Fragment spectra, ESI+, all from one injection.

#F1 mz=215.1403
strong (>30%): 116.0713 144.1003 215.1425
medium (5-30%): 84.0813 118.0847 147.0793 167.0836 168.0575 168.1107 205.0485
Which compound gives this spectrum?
By mass alone: 116.0713 C5H10NO2+, 84.0813 C5H10N+. Formula: undetermined. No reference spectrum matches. Retention time: 0.7 min.

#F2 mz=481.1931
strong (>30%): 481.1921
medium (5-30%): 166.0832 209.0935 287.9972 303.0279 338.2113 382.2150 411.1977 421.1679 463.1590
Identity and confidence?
Tentative composition C21H29N4O9+. This ion alone may not settle the call. Retention time: 0.7 min.

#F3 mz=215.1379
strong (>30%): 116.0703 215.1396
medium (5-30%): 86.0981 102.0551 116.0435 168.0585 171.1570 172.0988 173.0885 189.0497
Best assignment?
Likely formula C10H18N2O3 ([M+H]+, ion C10H19N2O3+). This scan alone may not settle the call. (p = 0.77). Retention time: 0.7 min.
Peaks: 215.1396: C10H19N2O3+ precursor; 116.0703: C5H10NO2+; 102.0551: C4H8NO2+
Structure candidates for C10H18N2O3 [M+H]+, most likely first: Valylproline, CC(C)C(N)C(=O)N1CCCC1C(=O)O (0.12); something else (0.88)

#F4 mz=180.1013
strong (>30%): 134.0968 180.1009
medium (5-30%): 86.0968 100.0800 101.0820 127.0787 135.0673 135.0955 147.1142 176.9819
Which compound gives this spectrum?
Likely formula C10H13NO2 ([M+H]+, ion C10H14NO2+). (p = 0.86). Retention time: 0.7 min.
Peaks: 180.1009: C10H14NO2+ precursor; 134.0968: C9H12N+
Structure candidates for C10H13NO2 [M+H]+, most likely first: fusaric acid, CCCCc1ccc(C(=O)O)nc1 (0.19); something else (0.81)

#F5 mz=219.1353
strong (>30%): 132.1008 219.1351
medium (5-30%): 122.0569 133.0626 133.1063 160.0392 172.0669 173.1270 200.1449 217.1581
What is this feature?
Ion formula C9H19N2O4+; adduct and structure open. This scan alone may not settle the call. Retention time: 0.7 min.

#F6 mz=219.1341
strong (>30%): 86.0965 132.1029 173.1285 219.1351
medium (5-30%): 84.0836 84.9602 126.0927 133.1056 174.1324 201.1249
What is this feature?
Likely formula C9H18N2O4 ([M+H]+, ion C9H19N2O4+). Likely class: Carboxylic acids and derivatives. This scan alone may not settle the call. (p = 0.90). Retention time: 0.8 min.
Peaks: 219.1351: C9H19N2O4+ precursor; 173.1285: C8H17N2O2+; 132.1029: C6H14NO2+; 86.0965: C5H12N+
Structure candidates for C9H18N2O4 [M+H]+, most likely first: Serylleucine, CC(C)CC(NC(=O)C(N)CO)C(=O)O (0.19); CC(C)CC(NC(=O)C(O)CN)C(=O)O (0.16); something else (0.65)

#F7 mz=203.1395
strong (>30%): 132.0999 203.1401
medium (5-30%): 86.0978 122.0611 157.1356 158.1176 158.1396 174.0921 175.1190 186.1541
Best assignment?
Likely formula C9H18N2O3 ([M+H]+, ion C9H19N2O3+). Retention time: 0.8 min.

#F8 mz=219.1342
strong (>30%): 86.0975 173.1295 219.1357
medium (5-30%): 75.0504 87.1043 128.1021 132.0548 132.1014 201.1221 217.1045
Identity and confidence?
Likely formula C9H18N2O4 ([M+H]+, ion C9H19N2O4+). Likely class: Carboxylic acids and derivatives. This scan alone may not settle the call. (p = 0.90). Retention time: 0.8 min.
Peaks: 219.1357: C9H19N2O4+ precursor; 173.1295: C8H17N2O2+; 132.1014: C6H14NO2+; 86.0975: C5H12N+
Structure candidates for C9H18N2O4 [M+H]+, most likely first: CC(C)CC(NC(=O)C(O)CN)C(=O)O (0.32); Serylleucine, CC(C)CC(NC(=O)C(N)CO)C(=O)O (0.21); something else (0.47)

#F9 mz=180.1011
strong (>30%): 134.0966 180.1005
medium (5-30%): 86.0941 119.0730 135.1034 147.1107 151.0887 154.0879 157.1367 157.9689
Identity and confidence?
Mass differences fit CH2O2 to 134.0966. By mass alone: 134.0966 C9H12N+. Tentative formulas, best first: C10H14NO2+ (32% of fragment height). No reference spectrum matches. Retention time: 0.8 min.

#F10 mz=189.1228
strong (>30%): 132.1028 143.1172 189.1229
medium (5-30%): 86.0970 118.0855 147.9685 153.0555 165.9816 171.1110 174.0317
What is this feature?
Ion formula C8H17N2O3+; adduct and structure open. This scan alone may not settle the call. Retention time: 0.8 min.

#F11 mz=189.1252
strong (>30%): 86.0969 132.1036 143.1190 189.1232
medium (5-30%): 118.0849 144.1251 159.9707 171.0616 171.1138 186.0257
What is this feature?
Mass differences fit H2O to 171.1138, CH2O2 to 143.1190. By mass alone: 143.1190 C7H15N2O+, 86.0969 C5H12N+. Formula: undetermined. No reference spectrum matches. Retention time: 0.8 min.

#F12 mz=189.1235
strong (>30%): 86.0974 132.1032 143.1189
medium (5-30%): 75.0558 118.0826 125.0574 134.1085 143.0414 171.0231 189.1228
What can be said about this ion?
Likely formula C8H16N2O3 ([M+H]+, ion C8H17N2O3+). Likely class: Carboxylic acids and derivatives. This scan alone may not settle the call. (p = 0.93). Retention time: 0.9 min.
Peaks: 189.1228: C8H17N2O3+ precursor; 143.1189: C7H15N2O+; 132.1032: C6H14NO2+; 86.0974: C5H12N+; 75.0558: C2H7N2O+
Structure candidates for C8H16N2O3 [M+H]+, most likely first: Gly-Ile, CCC(C)C(NC(=O)CN)C(=O)O (0.15); something else (0.85)

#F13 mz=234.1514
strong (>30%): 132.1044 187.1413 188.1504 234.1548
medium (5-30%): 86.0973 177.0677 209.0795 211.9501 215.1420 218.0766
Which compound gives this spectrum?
By mass alone: 86.0973 C5H12N+. Formula: undetermined. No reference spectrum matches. Retention time: 0.9 min.

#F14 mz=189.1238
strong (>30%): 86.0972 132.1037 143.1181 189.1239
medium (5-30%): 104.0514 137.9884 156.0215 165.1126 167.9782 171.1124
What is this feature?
Likely formula C8H16N2O3 ([M+H]+, ion C8H17N2O3+). Likely class: Carboxylic acids and derivatives. This scan alone may not settle the call. (p = 0.93). Retention time: 0.9 min.
Peaks: 189.1239: C8H17N2O3+ precursor; 171.1124: C8H15N2O2+; 143.1181: C7H15N2O+; 86.0972: C5H12N+
Structure candidates for C8H16N2O3 [M+H]+, most likely first: Gly-Ile, CCC(C)C(NC(=O)CN)C(=O)O (0.15); something else (0.85)

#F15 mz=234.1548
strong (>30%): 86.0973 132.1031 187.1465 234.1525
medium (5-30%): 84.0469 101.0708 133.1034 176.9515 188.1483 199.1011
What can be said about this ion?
By mass alone: 101.0708 C4H9N2O+, 86.0973 C5H12N+. Formula: undetermined. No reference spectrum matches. Retention time: 0.9 min.

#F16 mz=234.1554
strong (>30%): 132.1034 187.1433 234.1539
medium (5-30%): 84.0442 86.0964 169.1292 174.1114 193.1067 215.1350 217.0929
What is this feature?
Formula: undetermined. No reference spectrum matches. Retention time: 0.9 min.

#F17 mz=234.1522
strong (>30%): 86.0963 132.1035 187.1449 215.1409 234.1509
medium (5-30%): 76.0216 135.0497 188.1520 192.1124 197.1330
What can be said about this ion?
By mass alone: 86.0963 C5H12N+. Formula: undetermined. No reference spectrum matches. Retention time: 0.9 min.

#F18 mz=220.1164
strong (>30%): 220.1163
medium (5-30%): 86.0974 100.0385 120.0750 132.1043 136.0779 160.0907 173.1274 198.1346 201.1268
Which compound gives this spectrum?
Formula: undetermined. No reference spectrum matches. Retention time: 1.0 min.

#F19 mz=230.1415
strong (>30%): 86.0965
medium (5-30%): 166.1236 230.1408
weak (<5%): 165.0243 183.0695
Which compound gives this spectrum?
By mass alone: 166.1236 C10H16NO+, 86.0965 C5H12N+. Formula: undetermined. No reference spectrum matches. Retention time: 1.3 min.

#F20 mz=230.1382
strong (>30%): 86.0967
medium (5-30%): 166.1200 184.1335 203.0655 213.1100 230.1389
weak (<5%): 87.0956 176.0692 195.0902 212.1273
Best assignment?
Likely formula C11H19NO4 ([M+H]+, ion C11H20NO4+). (p = 0.88). Retention time: 1.3 min.
Peaks: 230.1389: C11H20NO4+ precursor; 184.1335: C10H18NO2+; 86.0967: C5H12N+

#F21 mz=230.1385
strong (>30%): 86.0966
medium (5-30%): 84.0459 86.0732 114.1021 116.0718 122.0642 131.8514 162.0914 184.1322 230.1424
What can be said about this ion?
Likely formula C11H19NO4 ([M+H]+, ion C11H20NO4+). This scan alone may not settle the call. (p = 0.91). Retention time: 1.4 min.
Peaks: 162.0914: C10H12NO+; 116.0718: C5H10NO2+; 86.0966: C5H12N+

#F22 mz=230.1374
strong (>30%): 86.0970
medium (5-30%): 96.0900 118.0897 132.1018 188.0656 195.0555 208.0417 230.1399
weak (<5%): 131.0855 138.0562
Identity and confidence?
Likely formula C11H19NO4 ([M+H]+, ion C11H20NO4+). This scan alone may not settle the call. (p = 0.77). Retention time: 1.4 min.
Peaks: 230.1399: C11H20NO4+ precursor; 132.1018: C6H14NO2+; 131.0855: C10H11+; 86.0970: C5H12N+

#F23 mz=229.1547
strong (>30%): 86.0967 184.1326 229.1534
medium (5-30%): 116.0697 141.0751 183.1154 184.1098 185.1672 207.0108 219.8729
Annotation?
Tentative composition C11H21N2O3+. Likely class: Carboxylic acids and derivatives. (p = 0.59). Retention time: 1.4 min.
Peaks: 229.1534: C11H21N2O3+ precursor; 86.0967: C5H12N+

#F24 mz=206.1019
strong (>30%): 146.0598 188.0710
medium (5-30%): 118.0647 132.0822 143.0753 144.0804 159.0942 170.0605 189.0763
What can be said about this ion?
Formula: undetermined. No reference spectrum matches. Retention time: 1.5 min.

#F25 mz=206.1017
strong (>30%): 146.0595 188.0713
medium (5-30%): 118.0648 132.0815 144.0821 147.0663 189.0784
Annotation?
By mass alone: 132.0815 C9H10N+. Formula: undetermined. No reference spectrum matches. Retention time: 1.5 min.

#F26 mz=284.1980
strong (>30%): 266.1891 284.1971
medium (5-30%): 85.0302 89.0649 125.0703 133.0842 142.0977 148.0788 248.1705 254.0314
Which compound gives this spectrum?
Tentative composition C14H26N3O3+. This scan alone may not settle the call. Retention time: 1.7 min.

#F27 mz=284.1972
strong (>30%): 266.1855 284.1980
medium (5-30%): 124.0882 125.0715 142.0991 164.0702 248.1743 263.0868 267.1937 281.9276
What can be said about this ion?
Likely formula C14H25N3O3 ([M+H]+, ion C14H26N3O3+). Retention time: 1.7 min.

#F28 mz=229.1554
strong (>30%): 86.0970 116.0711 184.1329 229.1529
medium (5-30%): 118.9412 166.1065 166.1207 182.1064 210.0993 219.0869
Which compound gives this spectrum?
Likely formula C11H20N2O3 ([M+H]+, ion C11H21N2O3+). Likely class: Carboxylic acids and derivatives. (p = 0.78). Retention time: 1.7 min.
Peaks: 229.1529: C11H21N2O3+ precursor; 184.1329: C10H18NO2+; 116.0711: C5H10NO2+; 86.0970: C5H12N+

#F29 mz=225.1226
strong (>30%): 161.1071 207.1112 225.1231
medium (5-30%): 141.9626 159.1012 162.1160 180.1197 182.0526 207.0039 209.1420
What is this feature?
Ion formula C11H17N2O3+; adduct and structure open. This scan alone may not settle the call. Retention time: 1.8 min.

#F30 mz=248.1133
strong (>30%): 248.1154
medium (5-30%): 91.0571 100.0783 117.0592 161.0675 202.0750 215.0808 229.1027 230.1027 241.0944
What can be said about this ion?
Mass differences fit H2O to 230.1027. Formula: undetermined. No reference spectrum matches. Retention time: 1.8 min.

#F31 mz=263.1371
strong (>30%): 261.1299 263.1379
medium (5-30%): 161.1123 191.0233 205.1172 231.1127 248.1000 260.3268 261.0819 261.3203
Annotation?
Tentative composition C12H20N2NaO3+. This ion alone may not settle the call. Retention time: 1.8 min.

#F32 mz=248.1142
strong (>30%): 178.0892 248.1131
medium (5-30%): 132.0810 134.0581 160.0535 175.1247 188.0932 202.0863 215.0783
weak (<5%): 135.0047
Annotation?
Mass differences fit C2H4O2 to 188.0932. By mass alone: 132.0810 C9H10N+. Formula: undetermined. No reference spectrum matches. Retention time: 1.8 min.

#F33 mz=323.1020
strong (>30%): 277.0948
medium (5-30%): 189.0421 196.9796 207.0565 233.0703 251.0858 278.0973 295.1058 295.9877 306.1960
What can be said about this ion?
Tentative composition C18H15N2O4+. This scan alone may not settle the call. Retention time: 1.8 min.

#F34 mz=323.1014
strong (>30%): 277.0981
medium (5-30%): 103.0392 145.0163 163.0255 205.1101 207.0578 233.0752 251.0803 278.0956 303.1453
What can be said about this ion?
Likely formula C18H14N2O4 ([M+H]+, ion C18H15N2O4+). This scan alone may not settle the call. (p = 0.75). Retention time: 1.8 min.
Peaks: 277.0981: C17H13N2O2+; 103.0392: C4H7O3+

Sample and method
Source: Homo sapiens
Mass spectrometer: maXis
Study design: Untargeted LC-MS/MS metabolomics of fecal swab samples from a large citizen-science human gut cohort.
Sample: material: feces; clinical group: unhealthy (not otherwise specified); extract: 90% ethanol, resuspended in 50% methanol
Data set: AmericanGut3K dataset
